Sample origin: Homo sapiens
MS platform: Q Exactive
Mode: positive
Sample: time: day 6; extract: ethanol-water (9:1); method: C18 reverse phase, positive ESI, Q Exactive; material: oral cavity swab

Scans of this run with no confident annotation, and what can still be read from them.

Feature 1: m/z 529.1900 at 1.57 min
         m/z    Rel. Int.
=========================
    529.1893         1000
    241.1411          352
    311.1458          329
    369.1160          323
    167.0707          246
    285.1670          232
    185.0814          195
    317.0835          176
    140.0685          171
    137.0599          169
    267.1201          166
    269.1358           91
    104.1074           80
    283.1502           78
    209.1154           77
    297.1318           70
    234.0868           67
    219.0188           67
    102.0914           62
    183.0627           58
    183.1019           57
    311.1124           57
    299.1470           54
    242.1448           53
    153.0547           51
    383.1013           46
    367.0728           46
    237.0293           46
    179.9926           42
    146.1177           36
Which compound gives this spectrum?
Tentative composition C22H34NaO13+.
Fragment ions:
529.1893 = C22H34NaO13+ (precursor)
317.0835 = C11H18NaO9+
311.1458 = C14H24NaO6+
311.1124 = C15H19O7+
299.1470 = C13H24NaO6+
285.1670 = C13H26NaO5+
283.1502 = C13H24NaO5+
269.1358 = C12H22NaO5+
267.1201 = C12H20NaO5+
241.1411 = C11H22NaO4+
234.0868 = C11H15NaO4+•
209.1154 = C10H18NaO3+
185.0814 = C9H13O4+
183.1019 = C10H15O3+
183.0627 = C7H12NaO4+
167.0707 = C9H11O3+
153.0547 = C8H9O3+
137.0599 = C8H9O2+

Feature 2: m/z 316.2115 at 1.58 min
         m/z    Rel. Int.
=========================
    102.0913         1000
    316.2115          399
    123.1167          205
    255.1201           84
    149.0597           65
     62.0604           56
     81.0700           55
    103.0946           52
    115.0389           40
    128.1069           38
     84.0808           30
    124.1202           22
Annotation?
Ion C16H30NO5+, likely [M+H]+ of C16H29NO5; structure open. Likely class: Fatty Acyls.
Ranked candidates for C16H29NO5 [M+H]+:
11% COC(=O)CCC(=O)OCCN1C(C)(C)CC(O)CC1(C)C
3% CC1(C)CC(OC(=O)CCCC(=O)O)CC(C)(C)N1CCO (in silico)
3% COC(=O)CCC(=O)OC1CC(C)(C)N(CCO)C(C)(C)C1 (in silico)
83% none of these
Fragment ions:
316.2115 = C16H30NO5+ (precursor)
149.0597 = C9H9O2+ (loss of C7H21NO3)
123.1167 = C9H15+ (loss of C7H15NO5)
102.0913 = C5H12NO+
81.0700 = C6H9+
62.0604 = C2H8NO+

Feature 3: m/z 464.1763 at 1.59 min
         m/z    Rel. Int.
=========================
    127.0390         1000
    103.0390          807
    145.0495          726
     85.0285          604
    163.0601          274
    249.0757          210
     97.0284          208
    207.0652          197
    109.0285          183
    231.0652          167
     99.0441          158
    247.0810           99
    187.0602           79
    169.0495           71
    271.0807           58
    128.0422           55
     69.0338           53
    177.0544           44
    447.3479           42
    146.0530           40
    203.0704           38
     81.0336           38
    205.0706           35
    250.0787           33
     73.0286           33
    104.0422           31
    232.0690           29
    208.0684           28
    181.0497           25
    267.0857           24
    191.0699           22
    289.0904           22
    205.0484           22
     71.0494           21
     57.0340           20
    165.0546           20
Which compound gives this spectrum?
Tentatively COc1cc(OC2OC(COC(=O)CC(C)(O)CC(=O)O)C(O)C(O)C2O)ccc1O or a related isomer (C19H26O12, [M+NH4]+).
Ranked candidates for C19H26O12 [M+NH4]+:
28% COc1cc(OC2OC(COC(=O)CC(C)(O)CC(=O)O)C(O)C(O)C2O)ccc1O
72% none of these
Fragment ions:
271.0807 = C12H15O7+ (loss of C7H15NO5)
249.0757 = C13H13O5+
247.0810 = C10H15O7+
231.0652 = C13H11O4+
207.0652 = C11H11O4+
187.0602 = C8H11O5+
177.0544 = C10H9O3+
169.0495 = C8H9O4+
163.0601 = C6H11O5+
145.0495 = C6H9O4+
127.0390 = C6H7O3+
109.0285 = C6H5O2+
103.0390 = C4H7O3+
99.0441 = C5H7O2+
97.0284 = C5H5O2+
85.0285 = C4H5O2+
69.0338 = C4H5O+

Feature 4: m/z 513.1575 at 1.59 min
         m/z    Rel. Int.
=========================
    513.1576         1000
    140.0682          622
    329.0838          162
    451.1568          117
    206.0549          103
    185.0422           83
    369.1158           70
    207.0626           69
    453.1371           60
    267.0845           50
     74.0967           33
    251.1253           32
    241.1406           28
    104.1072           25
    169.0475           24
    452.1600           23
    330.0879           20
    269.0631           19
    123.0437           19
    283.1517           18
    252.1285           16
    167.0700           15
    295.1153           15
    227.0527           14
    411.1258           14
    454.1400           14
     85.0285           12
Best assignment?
Ion C21H30NaO13+, likely [M+Na]+ of C21H30O13; structure open.

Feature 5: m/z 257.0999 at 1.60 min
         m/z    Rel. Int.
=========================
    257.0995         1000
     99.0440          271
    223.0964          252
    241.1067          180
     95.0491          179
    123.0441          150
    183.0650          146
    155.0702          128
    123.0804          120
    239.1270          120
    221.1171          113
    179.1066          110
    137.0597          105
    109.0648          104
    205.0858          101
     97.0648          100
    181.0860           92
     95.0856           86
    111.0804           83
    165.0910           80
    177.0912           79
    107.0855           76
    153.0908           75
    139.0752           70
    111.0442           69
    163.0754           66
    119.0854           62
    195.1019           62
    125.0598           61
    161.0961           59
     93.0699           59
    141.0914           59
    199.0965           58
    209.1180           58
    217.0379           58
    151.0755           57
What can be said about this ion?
By mass alone: 141.0914 C8H13O2+, 119.0854 C9H11+, 107.0855 C8H11+, 95.0856 C7H11+, 93.0699 C7H9+. No confident formula. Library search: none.

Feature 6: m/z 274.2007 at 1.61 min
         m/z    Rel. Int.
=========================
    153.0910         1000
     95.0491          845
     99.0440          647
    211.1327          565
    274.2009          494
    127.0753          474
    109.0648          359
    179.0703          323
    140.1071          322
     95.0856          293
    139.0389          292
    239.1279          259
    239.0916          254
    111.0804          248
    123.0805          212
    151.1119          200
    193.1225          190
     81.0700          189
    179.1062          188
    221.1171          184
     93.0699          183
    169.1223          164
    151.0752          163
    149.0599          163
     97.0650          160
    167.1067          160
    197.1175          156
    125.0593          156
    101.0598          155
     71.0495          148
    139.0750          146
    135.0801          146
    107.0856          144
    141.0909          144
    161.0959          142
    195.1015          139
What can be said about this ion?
Tentative composition C14H28NO4+. A better scan would help confirm this.
Fragment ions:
274.2009 = C14H28NO4+ (precursor)
211.1327 = C12H19O3+ (loss of C2H9NO)
197.1175 = C11H17O3+ (loss of C3H11NO)
193.1225 = C12H17O2+ (loss of C2H11NO2)
179.1062 = C11H15O2+ (loss of C3H13NO2)
169.1223 = C10H17O2+ (loss of C4H11NO2)
161.0959 = C11H13O+ (loss of C3H15NO3)
149.0599 = C9H9O2+ (loss of C5H19NO2)
141.0909 = C8H13O2+ (loss of C6H15NO2)
139.0750 = C8H11O2+ (loss of C6H17NO2)
139.0389 = C7H7O3+ (loss of C7H21NO)
127.0753 = C7H11O2+ (loss of C7H17NO2)
125.0593 = C7H9O2+ (loss of C7H19NO2)
111.0804 = C7H11O+ (loss of C7H17NO3)
109.0648 = C7H9O+ (loss of C7H19NO3)
107.0856 = C8H11+ (loss of C6H17NO4)
101.0598 = C5H9O2+ (loss of C9H19NO2)
99.0440 = C5H7O2+ (loss of C9H21NO2)
97.0650 = C6H9O+ (loss of C8H19NO3)
95.0856 = C7H11+ (loss of C7H17NO4)
95.0491 = C6H7O+ (loss of C8H21NO3)
93.0699 = C7H9+ (loss of C7H19NO4)
81.0700 = C6H9+ (loss of C8H19NO4)
71.0495 = C4H7O+

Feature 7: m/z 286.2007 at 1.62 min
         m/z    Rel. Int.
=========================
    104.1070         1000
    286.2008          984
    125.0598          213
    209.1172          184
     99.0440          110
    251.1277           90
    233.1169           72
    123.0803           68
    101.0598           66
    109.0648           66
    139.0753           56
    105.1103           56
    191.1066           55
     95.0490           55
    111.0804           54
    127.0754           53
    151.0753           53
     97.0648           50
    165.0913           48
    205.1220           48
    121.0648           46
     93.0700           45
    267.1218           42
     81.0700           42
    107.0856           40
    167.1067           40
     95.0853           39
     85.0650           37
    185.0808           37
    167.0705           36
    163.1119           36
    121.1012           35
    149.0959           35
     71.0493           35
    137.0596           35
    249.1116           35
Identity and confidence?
Ion C15H28NO4+, likely [M]+ of C15H28NO4; structure open.
Fragment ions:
286.2008 = C15H28NO4+ (precursor)
209.1172 = C12H17O3+ (loss of C3H11NO)
205.1220 = C13H17O2+ (loss of C2H11NO2)
191.1066 = C12H15O2+ (loss of C3H13NO2)
151.0753 = C9H11O2+ (loss of C6H17NO2)
139.0753 = C8H11O2+ (loss of C7H17NO2)
127.0754 = C7H11O2+ (loss of C8H17NO2)
125.0598 = C7H9O2+ (loss of C8H19NO2)
121.0648 = C8H9O+ (loss of C7H19NO3)
111.0804 = C7H11O+ (loss of C8H17NO3)
109.0648 = C7H9O+ (loss of C8H19NO3)
107.0856 = C8H11+ (loss of C7H17NO4)
104.1070 = C5H14NO+ (loss of C10H14O3)
101.0598 = C5H9O2+ (loss of C10H19NO2)
99.0440 = C5H7O2+ (loss of C10H21NO2)
97.0648 = C6H9O+ (loss of C9H19NO3)
95.0490 = C6H7O+ (loss of C9H21NO3)
93.0700 = C7H9+ (loss of C8H19NO4)
81.0700 = C6H9+

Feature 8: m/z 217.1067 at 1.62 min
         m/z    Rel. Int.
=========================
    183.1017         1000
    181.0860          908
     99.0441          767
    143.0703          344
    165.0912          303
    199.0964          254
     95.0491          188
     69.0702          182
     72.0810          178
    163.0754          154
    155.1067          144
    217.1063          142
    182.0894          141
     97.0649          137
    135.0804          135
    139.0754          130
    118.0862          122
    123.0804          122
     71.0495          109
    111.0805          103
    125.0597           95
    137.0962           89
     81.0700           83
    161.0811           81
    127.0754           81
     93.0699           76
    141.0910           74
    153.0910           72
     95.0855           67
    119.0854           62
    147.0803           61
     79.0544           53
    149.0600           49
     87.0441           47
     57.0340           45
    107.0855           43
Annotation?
Ion formula C10H17O5+; adduct and structure open.
Fragment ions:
217.1063 = C10H17O5+ (precursor)
199.0964 = C10H15O4+ (loss of H2O)
181.0860 = C10H13O3+ (loss of 2 H2O)
163.0754 = C10H11O2+ (loss of 3 H2O)
161.0811 = C7H13O4+ (loss of C3H4O)
155.1067 = C9H15O2+ (loss of CH2O3)
153.0910 = C9H13O2+ (loss of CH2O2 + H2O)
149.0600 = C9H9O2+ (loss of CH8O3)
143.0703 = C7H11O3+ (loss of C3H6O2)
141.0910 = C8H13O2+ (loss of C2H4O3)
139.0754 = C8H11O2+ (loss of C2H6O3)
137.0962 = C9H13O+ (loss of CH4O4)
127.0754 = C7H11O2+ (loss of C3H6O3)
125.0597 = C7H9O2+ (loss of C3H8O3)
119.0854 = C9H11+ (loss of CH6O5)
111.0805 = C7H11O+ (loss of C3H6O4)
107.0855 = C8H11+ (loss of C2H6O5)
99.0441 = C5H7O2+ (loss of C5H10O3)
97.0649 = C6H9O+ (loss of C4H8O4)
95.0855 = C7H11+ (loss of C3H6O5)
95.0491 = C6H7O+ (loss of C4H10O4)
93.0699 = C7H9+ (loss of C3H8O5)
87.0441 = C4H7O2+ (loss of C6H10O3)
81.0700 = C6H9+ (loss of C4H8O5)
79.0544 = C6H7+ (loss of C4H10O5)
71.0495 = C4H7O+ (loss of C6H10O4)
69.0702 = C5H9+ (loss of C5H8O5)
57.0340 = C3H5O+ (loss of C7H12O4)

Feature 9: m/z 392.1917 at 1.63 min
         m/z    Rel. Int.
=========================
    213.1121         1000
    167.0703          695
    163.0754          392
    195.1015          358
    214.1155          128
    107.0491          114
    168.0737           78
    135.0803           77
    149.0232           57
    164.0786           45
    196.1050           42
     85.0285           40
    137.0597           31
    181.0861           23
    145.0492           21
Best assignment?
Tentatively Dihydrosyringin, COc1cc(CCCO)cc(OC)c1OC1OC(CO)C(O)C(O)C1O or a related isomer (C17H26O9, [M+NH4]+). Likely class: Organooxygen compounds.
Ranked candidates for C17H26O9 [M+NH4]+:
62% Dihydrosyringin, COc1cc(CCCO)cc(OC)c1OC1OC(CO)C(O)C(O)C1O
38% none of these
Fragment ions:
213.1121 = C11H17O4+ (loss of C6H13NO5)
195.1015 = C11H15O3+ (loss of C6H15NO6)
167.0703 = C9H11O3+
163.0754 = C10H11O2+
149.0232 = C8H5O3+
107.0491 = C7H7O+
85.0285 = C4H5O2+

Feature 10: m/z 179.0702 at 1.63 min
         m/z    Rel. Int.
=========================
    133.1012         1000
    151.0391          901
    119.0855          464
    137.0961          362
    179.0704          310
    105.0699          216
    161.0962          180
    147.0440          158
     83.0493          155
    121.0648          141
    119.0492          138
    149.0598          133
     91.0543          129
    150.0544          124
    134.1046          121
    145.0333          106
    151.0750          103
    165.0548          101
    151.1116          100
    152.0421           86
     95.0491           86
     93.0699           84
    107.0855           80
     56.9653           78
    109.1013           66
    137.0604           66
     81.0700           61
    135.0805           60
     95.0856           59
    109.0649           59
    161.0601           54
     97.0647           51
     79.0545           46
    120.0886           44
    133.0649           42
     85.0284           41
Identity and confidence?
Ion formula C10H11O3+; adduct and structure open.
Ranked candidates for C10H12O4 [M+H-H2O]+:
34% beta-Hydroxypropiovanillone, COc1cc(C(=O)CCO)ccc1O
66% none of these
Fragment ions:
179.0704 = C10H11O3+ (precursor)
165.0548 = C9H9O3+ (loss of CH2)
161.0601 = C10H9O2+ (loss of H2O)
151.0750 = C9H11O2+ (loss of CO)
151.0391 = C8H7O3+ (loss of C2H4)
149.0598 = C9H9O2+ (loss of CH2O)
147.0440 = C9H7O2+ (loss of CH4O)
137.0604 = C8H9O2+ (loss of C2H2O)
133.0649 = C9H9O+ (loss of CH2O2)
121.0648 = C8H9O+ (loss of C2H2O2)
119.0492 = C8H7O+ (loss of C2H4O2)
109.0649 = C7H9O+ (loss of C3H2O2)
107.0855 = C8H11+ (loss of C2O3)
105.0699 = C8H9+ (loss of C2H2O3)
97.0647 = C6H9O+ (loss of C4H2O2)
95.0856 = C7H11+ (loss of C3O3)
95.0491 = C6H7O+ (loss of C4H4O2)
93.0699 = C7H9+ (loss of C3H2O3)
91.0543 = C7H7+ (loss of C3H4O3)
85.0284 = C4H5O2+ (loss of C6H6O)
83.0493 = C5H7O+ (loss of C5H4O2)
81.0700 = C6H9+ (loss of C4H2O3)
79.0545 = C6H7+ (loss of C4H4O3)

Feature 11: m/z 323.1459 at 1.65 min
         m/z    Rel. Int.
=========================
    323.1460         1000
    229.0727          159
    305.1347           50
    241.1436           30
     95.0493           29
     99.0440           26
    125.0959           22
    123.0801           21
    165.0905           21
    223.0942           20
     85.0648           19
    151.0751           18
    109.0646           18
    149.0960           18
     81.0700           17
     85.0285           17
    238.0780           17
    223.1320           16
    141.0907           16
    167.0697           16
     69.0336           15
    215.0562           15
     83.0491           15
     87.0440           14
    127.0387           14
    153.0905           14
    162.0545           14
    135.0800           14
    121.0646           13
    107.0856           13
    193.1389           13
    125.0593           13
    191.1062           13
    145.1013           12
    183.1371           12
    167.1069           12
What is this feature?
Ion C15H24NaO6+, likely [M+Na]+ of C15H24O6; structure open. A better scan would help confirm this.
Fragment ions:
323.1460 = C15H24NaO6+ (precursor)
305.1347 = C15H22NaO5+ (loss of H2O)
241.1436 = C13H21O4+ (loss of C2H3NaO2)
223.1320 = C13H19O3+ (loss of C2H5NaO3)
223.0942 = C10H16NaO4+ (loss of C5H8O2)
215.0562 = C9H11O6+ (loss of C6H13Na)
191.1062 = C12H15O2+ (loss of C3H9NaO4)
183.1371 = C11H19O2+ (loss of C4H5NaO4)
167.1069 = C10H15O2+ (loss of C5H9NaO4)
167.0697 = C9H11O3+ (loss of C6H13NaO3)
165.0905 = C10H13O2+ (loss of C5H11NaO4)
153.0905 = C9H13O2+ (loss of C6H11NaO4)
151.0751 = C9H11O2+ (loss of C6H13NaO4)
149.0960 = C10H13O+ (loss of C5H11NaO5)
145.1013 = C11H13+ (loss of C4H11NaO6)
141.0907 = C8H13O2+ (loss of C7H11NaO4)
127.0387 = C6H7O3+ (loss of C9H17NaO3)
125.0593 = C7H9O2+ (loss of C8H15NaO4)
121.0646 = C8H9O+
109.0646 = C7H9O+
107.0856 = C8H11+
99.0440 = C5H7O2+
95.0493 = C6H7O+
87.0440 = C4H7O2+
85.0648 = C5H9O+
85.0285 = C4H5O2+
83.0491 = C5H7O+
81.0700 = C6H9+
69.0336 = C4H5O+

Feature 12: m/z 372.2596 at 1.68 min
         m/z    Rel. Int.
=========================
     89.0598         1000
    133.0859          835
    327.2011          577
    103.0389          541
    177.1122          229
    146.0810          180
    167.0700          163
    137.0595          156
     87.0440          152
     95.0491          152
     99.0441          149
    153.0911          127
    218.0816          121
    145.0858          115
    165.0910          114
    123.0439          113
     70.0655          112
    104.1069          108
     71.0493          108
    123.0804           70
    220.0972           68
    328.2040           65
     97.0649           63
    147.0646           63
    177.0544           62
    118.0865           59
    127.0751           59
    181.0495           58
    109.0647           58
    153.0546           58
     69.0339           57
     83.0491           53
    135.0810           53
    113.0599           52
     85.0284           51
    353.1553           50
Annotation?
Ion C16H38NO8+, likely [M+NH4]+ of C16H34O8; structure open. A better scan would help confirm this.
Fragment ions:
327.2011 = C14H31O8+ (loss of C2H7N)
177.1122 = C8H17O4+ (loss of C8H21NO4)
167.0700 = C9H11O3+
165.0910 = C10H13O2+
153.0911 = C9H13O2+
153.0546 = C8H9O3+
147.0646 = C6H11O4+
145.0858 = C7H13O3+
137.0595 = C8H9O2+
127.0751 = C7H11O2+
123.0439 = C7H7O2+
113.0599 = C6H9O2+
109.0647 = C7H9O+
103.0389 = C4H7O3+
99.0441 = C5H7O2+
97.0649 = C6H9O+
95.0491 = C6H7O+
89.0598 = C4H9O2+
87.0440 = C4H7O2+
85.0284 = C4H5O2+
83.0491 = C5H7O+
71.0493 = C4H7O+
69.0339 = C4H5O+

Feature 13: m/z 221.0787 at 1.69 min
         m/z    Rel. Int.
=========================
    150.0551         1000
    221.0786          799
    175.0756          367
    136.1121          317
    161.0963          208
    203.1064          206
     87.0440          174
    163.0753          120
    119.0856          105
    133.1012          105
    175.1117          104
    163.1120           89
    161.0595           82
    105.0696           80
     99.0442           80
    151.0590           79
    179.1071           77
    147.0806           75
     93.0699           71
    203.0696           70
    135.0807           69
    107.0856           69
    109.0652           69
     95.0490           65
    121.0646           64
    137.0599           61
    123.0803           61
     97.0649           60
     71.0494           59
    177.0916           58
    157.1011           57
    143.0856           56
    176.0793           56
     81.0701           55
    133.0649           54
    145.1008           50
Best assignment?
Tentative composition C10H14NaO4+. A better scan would help confirm this.

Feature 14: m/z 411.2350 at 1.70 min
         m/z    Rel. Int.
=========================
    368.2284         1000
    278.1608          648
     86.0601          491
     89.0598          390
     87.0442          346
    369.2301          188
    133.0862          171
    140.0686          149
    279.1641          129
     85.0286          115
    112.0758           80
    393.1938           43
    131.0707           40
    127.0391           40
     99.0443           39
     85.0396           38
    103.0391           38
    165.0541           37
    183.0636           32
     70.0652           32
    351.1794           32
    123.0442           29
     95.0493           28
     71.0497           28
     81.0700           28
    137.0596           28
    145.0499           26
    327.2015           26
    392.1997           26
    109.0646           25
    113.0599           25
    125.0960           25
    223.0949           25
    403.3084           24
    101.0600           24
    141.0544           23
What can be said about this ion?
Neutral losses: HNCO to 368.2284. By mass alone: 112.0758 C6H10NO+, 89.0598 C4H9O2+, 87.0442 C4H7O2+, 86.0601 C4H8NO+, 85.0286 C4H5O2+. No confident formula. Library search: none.

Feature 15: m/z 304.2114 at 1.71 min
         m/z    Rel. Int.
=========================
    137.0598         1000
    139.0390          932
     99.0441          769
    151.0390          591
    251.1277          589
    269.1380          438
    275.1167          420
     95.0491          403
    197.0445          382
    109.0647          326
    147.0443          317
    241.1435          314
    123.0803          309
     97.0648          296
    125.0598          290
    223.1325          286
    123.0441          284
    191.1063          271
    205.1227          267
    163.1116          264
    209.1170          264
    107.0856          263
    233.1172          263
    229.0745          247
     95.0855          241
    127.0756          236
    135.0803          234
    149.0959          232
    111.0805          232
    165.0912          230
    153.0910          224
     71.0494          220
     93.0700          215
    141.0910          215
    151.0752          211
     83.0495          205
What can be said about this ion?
Tentative composition C15H30NO5+. Another ion of the same compound would help confirm this.
Fragment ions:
241.1435 = C13H21O4+ (loss of C2H9NO)
223.1325 = C13H19O3+ (loss of C2H11NO2)
209.1170 = C12H17O3+ (loss of C3H13NO2)
205.1227 = C13H17O2+ (loss of C2H13NO3)
191.1063 = C12H15O2+ (loss of C3H15NO3)
165.0912 = C10H13O2+ (loss of C5H17NO3)
163.1116 = C11H15O+ (loss of C4H15NO4)
153.0910 = C9H13O2+ (loss of C6H17NO3)
151.0752 = C9H11O2+ (loss of C6H19NO3)
151.0390 = C8H7O3+ (loss of C7H23NO2)
149.0959 = C10H13O+ (loss of C5H17NO4)
147.0443 = C9H7O2+ (loss of C6H23NO3)
141.0910 = C8H13O2+ (loss of C7H17NO3)
139.0390 = C7H7O3+ (loss of C8H23NO2)
137.0598 = C8H9O2+ (loss of C7H21NO3)
127.0756 = C7H11O2+ (loss of C8H19NO3)
125.0598 = C7H9O2+ (loss of C8H21NO3)
123.0441 = C7H7O2+ (loss of C8H23NO3)
111.0805 = C7H11O+ (loss of C8H19NO4)
109.0647 = C7H9O+ (loss of C8H21NO4)
107.0856 = C8H11+ (loss of C7H19NO5)
99.0441 = C5H7O2+
97.0648 = C6H9O+
95.0855 = C7H11+
95.0491 = C6H7O+
93.0700 = C7H9+
83.0495 = C5H7O+
71.0494 = C4H7O+

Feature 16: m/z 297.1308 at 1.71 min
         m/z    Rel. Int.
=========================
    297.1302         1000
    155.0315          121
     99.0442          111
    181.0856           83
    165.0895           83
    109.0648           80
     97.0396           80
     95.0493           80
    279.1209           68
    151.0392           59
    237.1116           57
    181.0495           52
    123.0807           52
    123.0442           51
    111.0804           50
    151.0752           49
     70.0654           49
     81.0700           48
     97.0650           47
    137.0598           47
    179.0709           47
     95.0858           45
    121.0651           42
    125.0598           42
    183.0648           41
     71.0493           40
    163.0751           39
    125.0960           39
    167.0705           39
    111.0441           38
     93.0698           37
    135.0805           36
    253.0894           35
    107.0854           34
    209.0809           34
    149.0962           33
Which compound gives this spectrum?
Neutral losses: H2O to 279.1209, C5H8O4 to 165.0895. Ranked ion formulas (unconfirmed): C11H17N6O4+, score 0.78. The first would be C11H16N6O4 as [M+H]+. Under C11H17N6O4+: assigned ions: 279.1209 C11H15N6O3+, 125.0598 C7H9O2+, 123.0442 C7H7O2+, 111.0804 C7H11O+, 111.0441 C6H7O2+, 109.0648 C7H9O+, 99.0442 C5H7O2+, 97.0650 C6H9O+, 97.0396 C4H5N2O+, 95.0858 C7H11+, 95.0493 C6H7O+, 93.0698 C7H9+, 81.0700 C6H9+, 71.0493 C4H7O+, 70.0654 C4H8N+. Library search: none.
